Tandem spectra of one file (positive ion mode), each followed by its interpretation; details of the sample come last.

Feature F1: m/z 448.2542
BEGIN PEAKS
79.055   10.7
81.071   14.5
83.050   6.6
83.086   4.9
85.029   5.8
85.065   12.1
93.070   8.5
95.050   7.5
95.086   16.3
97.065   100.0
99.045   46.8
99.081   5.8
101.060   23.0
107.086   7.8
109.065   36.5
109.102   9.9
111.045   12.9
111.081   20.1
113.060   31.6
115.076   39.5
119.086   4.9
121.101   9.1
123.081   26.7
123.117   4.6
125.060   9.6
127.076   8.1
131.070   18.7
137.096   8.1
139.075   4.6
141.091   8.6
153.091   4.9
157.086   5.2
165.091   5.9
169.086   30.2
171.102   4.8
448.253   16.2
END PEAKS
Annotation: Tentative composition C21H38NO9+. Observed at 551 s.
Peak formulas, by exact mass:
  448.253: C21H38NO9+ precursor
  171.102: C9H15O3+
  169.086: C9H13O3+
  165.091: C10H13O2+
  157.086: C8H13O3+
  153.091: C9H13O2+
  141.091: C8H13O2+
  139.075: C8H11O2+
  131.070: C6H11O3+
  127.076: C7H11O2+
  125.060: C7H9O2+
  123.117: C9H15+
  119.086: C9H11+
  115.076: C6H11O2+
  113.060: C6H9O2+
  111.081: C7H11O+
  111.045: C6H7O2+
  109.102: C8H13+
  109.065: C7H9O+
  107.086: C8H11+
  101.060: C5H9O2+
  99.081: C6H11O+
  99.045: C5H7O2+
  97.065: C6H9O+
  95.086: C7H11+
  95.050: C6H7O+
  93.070: C7H9+
  85.065: C5H9O+
  85.029: C4H5O2+
  83.086: C6H11+
  83.050: C5H7O+
  81.071: C6H9+
  79.055: C6H7+

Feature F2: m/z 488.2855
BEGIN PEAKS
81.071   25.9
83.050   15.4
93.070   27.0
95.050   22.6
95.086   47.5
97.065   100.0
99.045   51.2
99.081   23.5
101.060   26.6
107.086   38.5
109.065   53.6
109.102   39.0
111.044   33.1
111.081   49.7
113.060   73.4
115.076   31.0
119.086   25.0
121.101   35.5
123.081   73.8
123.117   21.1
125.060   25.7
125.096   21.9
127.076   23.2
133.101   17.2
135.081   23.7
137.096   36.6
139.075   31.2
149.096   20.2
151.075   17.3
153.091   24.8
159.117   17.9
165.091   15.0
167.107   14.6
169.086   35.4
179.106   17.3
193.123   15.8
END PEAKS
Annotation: C24H42NO9+; most likely C24H38O9 as [M+NH4]+. No structure assigned. Observed at 563 s.
Peak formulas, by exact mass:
  193.123: C12H17O2+
  179.106: C11H15O2+
  169.086: C9H13O3+
  167.107: C10H15O2+
  165.091: C10H13O2+
  159.117: C12H15+
  153.091: C9H13O2+
  151.075: C9H11O2+
  149.096: C10H13O+
  139.075: C8H11O2+
  135.081: C9H11O+
  133.101: C10H13+
  127.076: C7H11O2+
  125.096: C8H13O+
  125.060: C7H9O2+
  123.117: C9H15+
  119.086: C9H11+
  115.076: C6H11O2+
  113.060: C6H9O2+
  111.081: C7H11O+
  111.044: C6H7O2+
  109.102: C8H13+
  109.065: C7H9O+
  107.086: C8H11+
  101.060: C5H9O2+
  99.081: C6H11O+
  99.045: C5H7O2+
  97.065: C6H9O+
  95.086: C7H11+
  95.050: C6H7O+
  93.070: C7H9+
  83.050: C5H7O+
  81.071: C6H9+

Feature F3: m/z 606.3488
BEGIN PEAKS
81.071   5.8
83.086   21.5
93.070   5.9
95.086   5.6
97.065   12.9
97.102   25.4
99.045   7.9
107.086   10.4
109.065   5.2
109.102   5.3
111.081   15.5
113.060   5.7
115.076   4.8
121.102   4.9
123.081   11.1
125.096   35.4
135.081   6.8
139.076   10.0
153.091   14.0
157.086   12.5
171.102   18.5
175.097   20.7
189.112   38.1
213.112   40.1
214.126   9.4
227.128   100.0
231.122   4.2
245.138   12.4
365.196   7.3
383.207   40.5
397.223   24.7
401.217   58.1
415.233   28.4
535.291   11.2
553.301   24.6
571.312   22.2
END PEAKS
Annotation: Tentative composition C29H52NO12+. Observed at 565 s.
Peak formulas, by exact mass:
  571.312: C29H47O11+ (loss of H2O + NH3)
  535.291: C29H43O9+ (loss of H9NO3)
  397.223: C21H33O7+
  383.207: C20H31O7+
  245.138: C12H21O5+
  227.128: C12H19O4+
  213.112: C11H17O4+
  189.112: C9H17O4+
  175.097: C8H15O4+
  171.102: C9H15O3+
  157.086: C8H13O3+
  153.091: C9H13O2+
  139.076: C8H11O2+
  135.081: C9H11O+
  125.096: C8H13O+
  115.076: C6H11O2+
  113.060: C6H9O2+
  111.081: C7H11O+
  109.102: C8H13+
  109.065: C7H9O+
  107.086: C8H11+
  99.045: C5H7O2+
  97.102: C7H13+
  97.065: C6H9O+
  95.086: C7H11+
  93.070: C7H9+
  83.086: C6H11+
  81.071: C6H9+

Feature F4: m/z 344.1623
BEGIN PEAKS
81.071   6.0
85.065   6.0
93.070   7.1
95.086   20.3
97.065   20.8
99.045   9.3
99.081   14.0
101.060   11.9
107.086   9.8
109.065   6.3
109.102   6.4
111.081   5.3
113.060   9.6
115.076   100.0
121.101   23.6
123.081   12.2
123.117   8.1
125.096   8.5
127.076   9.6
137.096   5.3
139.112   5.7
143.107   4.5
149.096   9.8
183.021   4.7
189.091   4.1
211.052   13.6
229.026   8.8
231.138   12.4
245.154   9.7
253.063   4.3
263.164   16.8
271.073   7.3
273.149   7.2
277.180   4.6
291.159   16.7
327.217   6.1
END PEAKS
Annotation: Fragments with one fitting formula: 149.096 C10H13O+, 139.112 C9H15O+, 127.076 C7H11O2+, 125.096 C8H13O+, 123.117 C9H15+, 115.076 C6H11O2+, 113.060 C6H9O2+, 111.081 C7H11O+, 109.102 C8H13+, 109.065 C7H9O+, 107.086 C8H11+, 101.060 C5H9O2+, 99.081 C6H11O+, 99.045 C5H7O2+, 97.065 C6H9O+, 95.086 C7H11+, 93.070 C7H9+, 85.065 C5H9O+, 81.071 C6H9+. Observed at 551 s.

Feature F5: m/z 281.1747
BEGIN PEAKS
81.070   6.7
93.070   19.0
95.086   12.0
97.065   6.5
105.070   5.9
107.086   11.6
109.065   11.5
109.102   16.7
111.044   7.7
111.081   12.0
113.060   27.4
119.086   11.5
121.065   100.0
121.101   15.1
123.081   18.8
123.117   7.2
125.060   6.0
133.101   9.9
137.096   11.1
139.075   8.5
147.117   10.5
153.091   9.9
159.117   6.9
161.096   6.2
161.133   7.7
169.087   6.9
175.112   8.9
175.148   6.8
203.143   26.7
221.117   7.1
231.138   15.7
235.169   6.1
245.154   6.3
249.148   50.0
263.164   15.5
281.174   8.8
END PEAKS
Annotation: C16H25O4+; most likely C16H24O4 as [M+H]+. No structure assigned. Observed at 539 s.
Peak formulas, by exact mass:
  281.174: C16H25O4+ precursor
  263.164: C16H23O3+ (loss of H2O)
  249.148: C15H21O3+ (loss of CH4O)
  245.154: C16H21O2+ (loss of 2 H2O)
  231.138: C15H19O2+ (loss of CH6O2)
  203.143: C14H19O+ (loss of C2H6O3)
  175.148: C13H19+ (loss of C3H6O4)
  175.112: C12H15O+ (loss of C4H10O3)
  169.087: C9H13O3+ (loss of C7H12O)
  161.133: C12H17+ (loss of C4H8O4)
  161.096: C11H13O+ (loss of C5H12O3)
  159.117: C12H15+ (loss of C4H10O4)
  153.091: C9H13O2+ (loss of C7H12O2)
  147.117: C11H15+ (loss of C5H10O4)
  139.075: C8H11O2+ (loss of C8H14O2)
  133.101: C10H13+ (loss of C6H12O4)
  125.060: C7H9O2+ (loss of C9H16O2)
  123.117: C9H15+ (loss of C7H10O4)
  121.065: C8H9O+ (loss of C8H16O3)
  119.086: C9H11+ (loss of C7H14O4)
  113.060: C6H9O2+ (loss of C10H16O2)
  111.081: C7H11O+ (loss of C9H14O3)
  111.044: C6H7O2+ (loss of C10H18O2)
  109.102: C8H13+ (loss of C8H12O4)
  109.065: C7H9O+ (loss of C9H16O3)
  107.086: C8H11+ (loss of C8H14O4)
  105.070: C8H9+ (loss of C8H16O4)
  97.065: C6H9O+ (loss of C10H16O3)
  95.086: C7H11+ (loss of C9H14O4)
  93.070: C7H9+ (loss of C9H16O4)
  81.070: C6H9+

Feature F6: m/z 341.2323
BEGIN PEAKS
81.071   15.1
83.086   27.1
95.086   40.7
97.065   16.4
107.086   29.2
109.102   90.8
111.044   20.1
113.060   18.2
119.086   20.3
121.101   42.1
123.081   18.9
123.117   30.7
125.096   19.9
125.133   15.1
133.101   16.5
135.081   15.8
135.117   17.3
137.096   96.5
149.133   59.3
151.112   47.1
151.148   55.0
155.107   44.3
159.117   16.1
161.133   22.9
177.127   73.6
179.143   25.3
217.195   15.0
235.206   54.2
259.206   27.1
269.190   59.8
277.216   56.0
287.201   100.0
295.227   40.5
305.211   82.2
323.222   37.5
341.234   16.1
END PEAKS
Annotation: C19H33O5+; most likely C19H32O5 as [M+H]+. No structure assigned. Observed at 554 s.
Peak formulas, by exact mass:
  341.234: C19H33O5+ precursor
  269.190: C19H25O+ (loss of H8O4)
  259.206: C18H27O+ (loss of CH6O4)
  235.206: C16H27O+ (loss of C3H6O4)
  217.195: C16H25+ (loss of C3H8O5)
  179.143: C12H19O+ (loss of C7H14O4)
  177.127: C12H17O+ (loss of C7H16O4)
  161.133: C12H17+ (loss of C7H16O5)
  159.117: C12H15+ (loss of C7H18O5)
  155.107: C9H15O2+ (loss of C10H18O3)
  151.148: C11H19+ (loss of C8H14O5)
  151.112: C10H15O+ (loss of C9H18O4)
  149.133: C11H17+ (loss of C8H16O5)
  135.117: C10H15+
  135.081: C9H11O+
  133.101: C10H13+
  125.133: C9H17+
  125.096: C8H13O+
  123.117: C9H15+
  119.086: C9H11+
  113.060: C6H9O2+
  111.044: C6H7O2+
  109.102: C8H13+
  107.086: C8H11+
  97.065: C6H9O+
  95.086: C7H11+
  83.086: C6H11+
  81.071: C6H9+

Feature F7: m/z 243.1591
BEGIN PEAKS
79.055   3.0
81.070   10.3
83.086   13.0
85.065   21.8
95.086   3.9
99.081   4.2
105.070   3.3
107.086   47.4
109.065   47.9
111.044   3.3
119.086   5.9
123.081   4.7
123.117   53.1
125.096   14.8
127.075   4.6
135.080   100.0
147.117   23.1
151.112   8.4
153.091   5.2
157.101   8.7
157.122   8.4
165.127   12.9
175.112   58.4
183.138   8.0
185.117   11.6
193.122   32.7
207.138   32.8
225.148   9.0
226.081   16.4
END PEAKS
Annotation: C13H23O4+; most likely C13H22O4 as [M+H]+. No structure assigned. Observed at 554 s.
Peak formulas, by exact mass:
  207.138: C13H19O2+ (loss of 2 H2O)
  193.122: C12H17O2+ (loss of CH6O2)
  185.117: C10H17O3+ (loss of C3H6O)
  183.138: C11H19O2+ (loss of C2H4O2)
  175.112: C12H15O+ (loss of CH8O3)
  165.127: C11H17O+ (loss of C2H6O3)
  157.122: C9H17O2+ (loss of C4H6O2)
  157.101: C12H13+ (loss of CH10O4)
  153.091: C9H13O2+ (loss of C4H10O2)
  151.112: C10H15O+ (loss of C3H8O3)
  147.117: C11H15+ (loss of C2H8O4)
  127.075: C7H11O2+ (loss of C6H12O2)
  125.096: C8H13O+ (loss of C5H10O3)
  123.117: C9H15+ (loss of C4H8O4)
  119.086: C9H11+ (loss of C4H12O4)
  109.065: C7H9O+ (loss of C6H14O3)
  107.086: C8H11+ (loss of C5H12O4)
  99.081: C6H11O+ (loss of C7H12O3)
  85.065: C5H9O+ (loss of C8H14O3)
  83.086: C6H11+ (loss of C7H12O4)
  81.070: C6H9+ (loss of C7H14O4)

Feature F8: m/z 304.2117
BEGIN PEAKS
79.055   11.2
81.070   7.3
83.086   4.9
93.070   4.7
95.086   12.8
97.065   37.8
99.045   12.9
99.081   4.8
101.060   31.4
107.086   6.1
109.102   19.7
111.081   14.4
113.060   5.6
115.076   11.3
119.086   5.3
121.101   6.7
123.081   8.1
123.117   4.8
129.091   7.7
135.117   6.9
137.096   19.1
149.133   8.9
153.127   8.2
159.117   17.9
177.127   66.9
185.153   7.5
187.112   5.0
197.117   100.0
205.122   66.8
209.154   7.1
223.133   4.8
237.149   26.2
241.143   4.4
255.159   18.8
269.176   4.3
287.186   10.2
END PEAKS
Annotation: C15H30NO5+; most likely C15H26O5 as [M+NH4]+. No structure assigned. Observed at 559 s.
Peak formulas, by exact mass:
  287.186: C15H27O5+ (loss of NH3)
  269.176: C15H25O4+ (loss of H2O + NH3)
  255.159: C14H23O4+ (loss of CH7NO)
  237.149: C14H21O3+ (loss of CH9NO2)
  209.154: C13H21O2+ (loss of C2H9NO3)
  205.122: C13H17O2+ (loss of C2H13NO3)
  187.112: C13H15O+ (loss of C2H15NO4)
  185.153: C11H21O2+ (loss of C4H9NO3)
  177.127: C12H17O+ (loss of C3H13NO4)
  159.117: C12H15+ (loss of C3H15NO5)
  153.127: C10H17O+ (loss of C5H13NO4)
  149.133: C11H17+ (loss of C4H13NO5)
  135.117: C10H15+ (loss of C5H15NO5)
  129.091: C7H13O2+ (loss of C8H17NO3)
  123.117: C9H15+ (loss of C6H15NO5)
  119.086: C9H11+ (loss of C6H19NO5)
  115.076: C6H11O2+ (loss of C9H19NO3)
  113.060: C6H9O2+ (loss of C9H21NO3)
  111.081: C7H11O+ (loss of C8H19NO4)
  109.102: C8H13+ (loss of C7H17NO5)
  107.086: C8H11+ (loss of C7H19NO5)
  101.060: C5H9O2+
  99.081: C6H11O+
  99.045: C5H7O2+
  97.065: C6H9O+
  95.086: C7H11+
  93.070: C7H9+
  83.086: C6H11+
  81.070: C6H9+
  79.055: C6H7+

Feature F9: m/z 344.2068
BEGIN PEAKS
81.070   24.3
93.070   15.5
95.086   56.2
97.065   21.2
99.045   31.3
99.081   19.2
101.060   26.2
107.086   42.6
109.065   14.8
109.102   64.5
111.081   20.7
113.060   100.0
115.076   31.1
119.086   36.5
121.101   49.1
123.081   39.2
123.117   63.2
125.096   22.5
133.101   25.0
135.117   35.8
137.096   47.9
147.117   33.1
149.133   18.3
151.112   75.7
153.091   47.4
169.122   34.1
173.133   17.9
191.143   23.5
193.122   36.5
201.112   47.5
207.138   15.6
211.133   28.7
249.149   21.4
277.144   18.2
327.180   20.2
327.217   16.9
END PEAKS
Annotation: C17H30NO6+; most likely C17H26O6 as [M+NH4]+. No structure assigned. Observed at 564 s.
Peak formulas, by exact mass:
  277.144: C16H21O4+ (loss of CH9NO2)
  249.149: C15H21O3+ (loss of C2H9NO3)
  211.133: C12H19O3+ (loss of C5H11NO3)
  207.138: C13H19O2+ (loss of C4H11NO4)
  201.112: C10H17O4+ (loss of C7H13NO2)
  193.122: C12H17O2+ (loss of C5H13NO4)
  191.143: C13H19O+ (loss of C4H11NO5)
  173.133: C13H17+ (loss of C4H13NO6)
  169.122: C10H17O2+ (loss of C7H13NO4)
  153.091: C9H13O2+ (loss of C8H17NO4)
  151.112: C10H15O+ (loss of C7H15NO5)
  149.133: C11H17+ (loss of C6H13NO6)
  147.117: C11H15+ (loss of C6H15NO6)
  135.117: C10H15+
  133.101: C10H13+
  125.096: C8H13O+
  123.117: C9H15+
  119.086: C9H11+
  115.076: C6H11O2+
  113.060: C6H9O2+
  111.081: C7H11O+
  109.102: C8H13+
  109.065: C7H9O+
  107.086: C8H11+
  101.060: C5H9O2+
  99.081: C6H11O+
  99.045: C5H7O2+
  97.065: C6H9O+
  95.086: C7H11+
  93.070: C7H9+
  81.070: C6H9+

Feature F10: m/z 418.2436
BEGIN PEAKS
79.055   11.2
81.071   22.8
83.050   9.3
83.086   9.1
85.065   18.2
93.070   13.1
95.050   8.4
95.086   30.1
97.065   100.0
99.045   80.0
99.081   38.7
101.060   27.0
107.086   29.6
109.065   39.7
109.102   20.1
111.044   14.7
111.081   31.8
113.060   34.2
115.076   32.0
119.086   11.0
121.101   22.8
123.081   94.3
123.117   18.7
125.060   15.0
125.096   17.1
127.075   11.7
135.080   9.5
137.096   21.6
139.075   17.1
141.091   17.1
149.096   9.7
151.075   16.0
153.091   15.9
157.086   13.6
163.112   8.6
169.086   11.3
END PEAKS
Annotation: Tentative composition C20H36NO8+. Observed at 545 s.
Peak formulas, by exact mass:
  169.086: C9H13O3+
  163.112: C11H15O+
  157.086: C8H13O3+
  153.091: C9H13O2+
  151.075: C9H11O2+
  149.096: C10H13O+
  141.091: C8H13O2+
  139.075: C8H11O2+
  135.080: C9H11O+
  127.075: C7H11O2+
  125.096: C8H13O+
  125.060: C7H9O2+
  123.117: C9H15+
  119.086: C9H11+
  115.076: C6H11O2+
  113.060: C6H9O2+
  111.081: C7H11O+
  111.044: C6H7O2+
  109.102: C8H13+
  109.065: C7H9O+
  107.086: C8H11+
  101.060: C5H9O2+
  99.081: C6H11O+
  99.045: C5H7O2+
  97.065: C6H9O+
  95.086: C7H11+
  95.050: C6H7O+
  93.070: C7H9+
  85.065: C5H9O+
  83.086: C6H11+
  83.050: C5H7O+
  81.071: C6H9+
  79.055: C6H7+

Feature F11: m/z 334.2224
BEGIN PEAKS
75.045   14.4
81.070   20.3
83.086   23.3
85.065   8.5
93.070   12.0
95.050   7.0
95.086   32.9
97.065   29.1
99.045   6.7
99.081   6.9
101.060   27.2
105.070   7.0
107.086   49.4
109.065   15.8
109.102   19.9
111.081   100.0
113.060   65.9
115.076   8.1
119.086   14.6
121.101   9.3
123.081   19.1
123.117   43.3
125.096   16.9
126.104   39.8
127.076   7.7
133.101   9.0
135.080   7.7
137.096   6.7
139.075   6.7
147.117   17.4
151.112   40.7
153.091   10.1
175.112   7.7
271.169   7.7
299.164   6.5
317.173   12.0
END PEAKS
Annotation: Tentative composition C16H32NO6+. Observed at 533 s.
Peak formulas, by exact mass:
  175.112: C12H15O+ (loss of C4H17NO5)
  153.091: C9H13O2+ (loss of C7H19NO4)
  151.112: C10H15O+ (loss of C6H17NO5)
  147.117: C11H15+ (loss of C5H17NO6)
  139.075: C8H11O2+ (loss of C8H21NO4)
  135.080: C9H11O+ (loss of C7H21NO5)
  133.101: C10H13+
  127.076: C7H11O2+
  125.096: C8H13O+
  123.117: C9H15+
  119.086: C9H11+
  115.076: C6H11O2+
  113.060: C6H9O2+
  111.081: C7H11O+
  109.102: C8H13+
  109.065: C7H9O+
  107.086: C8H11+
  105.070: C8H9+
  101.060: C5H9O2+
  99.081: C6H11O+
  99.045: C5H7O2+
  97.065: C6H9O+
  95.086: C7H11+
  95.050: C6H7O+
  93.070: C7H9+
  85.065: C5H9O+
  83.086: C6H11+
  81.070: C6H9+
  75.045: C3H7O2+

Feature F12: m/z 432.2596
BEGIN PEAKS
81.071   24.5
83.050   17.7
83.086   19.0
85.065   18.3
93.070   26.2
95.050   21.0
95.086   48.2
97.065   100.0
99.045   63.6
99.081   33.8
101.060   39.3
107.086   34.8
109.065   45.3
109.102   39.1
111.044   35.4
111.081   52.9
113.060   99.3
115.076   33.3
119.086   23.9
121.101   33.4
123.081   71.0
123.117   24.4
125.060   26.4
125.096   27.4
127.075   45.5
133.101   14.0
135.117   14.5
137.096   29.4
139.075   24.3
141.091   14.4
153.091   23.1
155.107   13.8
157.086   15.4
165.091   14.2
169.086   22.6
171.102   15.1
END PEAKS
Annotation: C21H38NO8+; most likely C21H34O8 as [M+NH4]+. No structure assigned. Observed at 563 s.
Peak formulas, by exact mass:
  171.102: C9H15O3+
  169.086: C9H13O3+
  165.091: C10H13O2+
  157.086: C8H13O3+
  155.107: C9H15O2+
  153.091: C9H13O2+
  141.091: C8H13O2+
  139.075: C8H11O2+
  135.117: C10H15+
  133.101: C10H13+
  127.075: C7H11O2+
  125.096: C8H13O+
  125.060: C7H9O2+
  123.117: C9H15+
  119.086: C9H11+
  115.076: C6H11O2+
  113.060: C6H9O2+
  111.081: C7H11O+
  111.044: C6H7O2+
  109.102: C8H13+
  109.065: C7H9O+
  107.086: C8H11+
  101.060: C5H9O2+
  99.081: C6H11O+
  99.045: C5H7O2+
  97.065: C6H9O+
  95.086: C7H11+
  95.050: C6H7O+
  93.070: C7H9+
  85.065: C5H9O+
  83.086: C6H11+
  83.050: C5H7O+
  81.071: C6H9+

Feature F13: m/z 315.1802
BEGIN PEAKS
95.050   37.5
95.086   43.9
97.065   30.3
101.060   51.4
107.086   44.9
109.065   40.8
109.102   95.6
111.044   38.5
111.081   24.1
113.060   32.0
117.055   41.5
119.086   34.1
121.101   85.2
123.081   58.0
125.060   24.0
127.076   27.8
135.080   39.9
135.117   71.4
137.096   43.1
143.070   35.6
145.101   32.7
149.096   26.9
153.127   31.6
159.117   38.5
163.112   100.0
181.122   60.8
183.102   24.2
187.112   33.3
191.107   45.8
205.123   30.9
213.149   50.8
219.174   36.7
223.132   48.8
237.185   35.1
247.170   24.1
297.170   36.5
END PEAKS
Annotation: C16H27O6+; most likely C16H26O6 as [M+H]+. No structure assigned. Observed at 544 s.
Peak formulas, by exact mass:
  297.170: C16H25O5+ (loss of H2O)
  237.185: C15H25O2+ (loss of CH2O4)
  219.174: C15H23O+ (loss of CH4O5)
  213.149: C12H21O3+ (loss of C4H6O3)
  205.123: C13H17O2+ (loss of C3H10O4)
  187.112: C13H15O+ (loss of C3H12O5)
  183.102: C10H15O3+ (loss of C6H12O3)
  181.122: C11H17O2+ (loss of C5H10O4)
  163.112: C11H15O+ (loss of C5H12O5)
  159.117: C12H15+ (loss of C4H12O6)
  153.127: C10H17O+ (loss of C6H10O5)
  149.096: C10H13O+ (loss of C6H14O5)
  145.101: C11H13+ (loss of C5H14O6)
  143.070: C7H11O3+ (loss of C9H16O3)
  135.117: C10H15+ (loss of C6H12O6)
  135.080: C9H11O+ (loss of C7H16O5)
  127.076: C7H11O2+ (loss of C9H16O4)
  125.060: C7H9O2+ (loss of C9H18O4)
  119.086: C9H11+ (loss of C7H16O6)
  117.055: C5H9O3+ (loss of C11H18O3)
  113.060: C6H9O2+
  111.081: C7H11O+
  111.044: C6H7O2+
  109.102: C8H13+
  109.065: C7H9O+
  107.086: C8H11+
  101.060: C5H9O2+
  97.065: C6H9O+
  95.086: C7H11+
  95.050: C6H7O+

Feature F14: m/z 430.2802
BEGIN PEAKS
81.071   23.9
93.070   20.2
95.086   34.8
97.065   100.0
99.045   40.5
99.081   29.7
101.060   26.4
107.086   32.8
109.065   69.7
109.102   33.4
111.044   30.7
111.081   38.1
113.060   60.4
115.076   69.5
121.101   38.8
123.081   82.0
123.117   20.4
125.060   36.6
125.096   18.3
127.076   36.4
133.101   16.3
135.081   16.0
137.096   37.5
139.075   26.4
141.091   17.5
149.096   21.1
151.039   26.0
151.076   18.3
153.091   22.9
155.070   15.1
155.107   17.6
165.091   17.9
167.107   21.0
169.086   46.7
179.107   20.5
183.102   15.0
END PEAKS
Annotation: Tentative composition C22H40NO7+. Observed at 542 s.
Peak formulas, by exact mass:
  183.102: C10H15O3+
  179.107: C11H15O2+
  169.086: C9H13O3+
  167.107: C10H15O2+
  165.091: C10H13O2+
  155.107: C9H15O2+
  155.070: C8H11O3+
  153.091: C9H13O2+
  151.076: C9H11O2+
  151.039: C8H7O3+
  149.096: C10H13O+
  141.091: C8H13O2+
  139.075: C8H11O2+
  135.081: C9H11O+
  133.101: C10H13+
  127.076: C7H11O2+
  125.096: C8H13O+
  125.060: C7H9O2+
  123.117: C9H15+
  115.076: C6H11O2+
  113.060: C6H9O2+
  111.081: C7H11O+
  111.044: C6H7O2+
  109.102: C8H13+
  109.065: C7H9O+
  107.086: C8H11+
  101.060: C5H9O2+
  99.081: C6H11O+
  99.045: C5H7O2+
  97.065: C6H9O+
  95.086: C7H11+
  93.070: C7H9+
  81.071: C6H9+

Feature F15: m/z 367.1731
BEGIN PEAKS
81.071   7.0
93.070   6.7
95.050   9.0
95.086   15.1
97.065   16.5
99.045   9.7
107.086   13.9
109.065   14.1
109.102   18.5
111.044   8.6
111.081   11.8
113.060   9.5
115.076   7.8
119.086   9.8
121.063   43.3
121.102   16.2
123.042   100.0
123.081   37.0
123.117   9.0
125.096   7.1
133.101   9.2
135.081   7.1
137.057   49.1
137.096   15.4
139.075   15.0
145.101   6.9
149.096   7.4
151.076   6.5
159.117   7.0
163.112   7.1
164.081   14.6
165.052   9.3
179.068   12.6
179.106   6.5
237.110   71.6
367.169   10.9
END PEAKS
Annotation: C17H28NaO7+; most likely C17H28O7 as [M+Na]+. No structure assigned. Observed at 562 s.
Peak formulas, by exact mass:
  237.110: C11H18NaO4+ (loss of C6H10O3)
  179.106: C11H15O2+ (loss of C6H13NaO5)
  179.068: C8H12NaO3+ (loss of C9H16O4)
  165.052: C7H10NaO3+
  163.112: C11H15O+
  159.117: C12H15+
  151.076: C9H11O2+
  149.096: C10H13O+
  145.101: C11H13+
  139.075: C8H11O2+
  137.057: C6H10NaO2+
  135.081: C9H11O+
  133.101: C10H13+
  125.096: C8H13O+
  123.117: C9H15+
  123.042: C5H8NaO2+
  121.063: C6H10NaO+
  119.086: C9H11+
  115.076: C6H11O2+
  113.060: C6H9O2+
  111.081: C7H11O+
  111.044: C6H7O2+
  109.102: C8H13+
  109.065: C7H9O+
  107.086: C8H11+
  99.045: C5H7O2+
  97.065: C6H9O+
  95.086: C7H11+
  95.050: C6H7O+
  93.070: C7H9+
  81.071: C6H9+

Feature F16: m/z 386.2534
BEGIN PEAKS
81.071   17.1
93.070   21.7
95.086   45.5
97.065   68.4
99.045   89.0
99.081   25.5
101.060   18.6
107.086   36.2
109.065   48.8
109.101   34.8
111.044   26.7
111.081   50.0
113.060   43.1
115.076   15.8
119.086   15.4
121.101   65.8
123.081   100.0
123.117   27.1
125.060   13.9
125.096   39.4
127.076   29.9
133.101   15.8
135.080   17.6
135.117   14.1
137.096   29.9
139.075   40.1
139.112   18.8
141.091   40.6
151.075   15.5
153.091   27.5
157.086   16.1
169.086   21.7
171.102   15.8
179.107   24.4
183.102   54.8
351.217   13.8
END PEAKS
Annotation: Tentative composition C20H36NO6+. Observed at 545 s.
Peak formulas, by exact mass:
  351.217: C20H31O5+ (loss of H2O + NH3)
  183.102: C10H15O3+
  179.107: C11H15O2+
  171.102: C9H15O3+
  169.086: C9H13O3+
  157.086: C8H13O3+
  153.091: C9H13O2+
  151.075: C9H11O2+
  141.091: C8H13O2+
  139.112: C9H15O+
  139.075: C8H11O2+
  135.117: C10H15+
  135.080: C9H11O+
  133.101: C10H13+
  127.076: C7H11O2+
  125.096: C8H13O+
  125.060: C7H9O2+
  123.117: C9H15+
  119.086: C9H11+
  115.076: C6H11O2+
  113.060: C6H9O2+
  111.081: C7H11O+
  111.044: C6H7O2+
  109.101: C8H13+
  109.065: C7H9O+
  107.086: C8H11+
  101.060: C5H9O2+
  99.081: C6H11O+
  99.045: C5H7O2+
  97.065: C6H9O+
  95.086: C7H11+
  93.070: C7H9+
  81.071: C6H9+

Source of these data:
Source given for the study: environmental samples
Mass spectrometer: Q Exactive
Preparation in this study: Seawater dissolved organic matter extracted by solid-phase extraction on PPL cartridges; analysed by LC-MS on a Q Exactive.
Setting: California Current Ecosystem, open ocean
Extract: solid-phase extraction, PPL cartridge
Material: seawater dissolved organic matter
Project: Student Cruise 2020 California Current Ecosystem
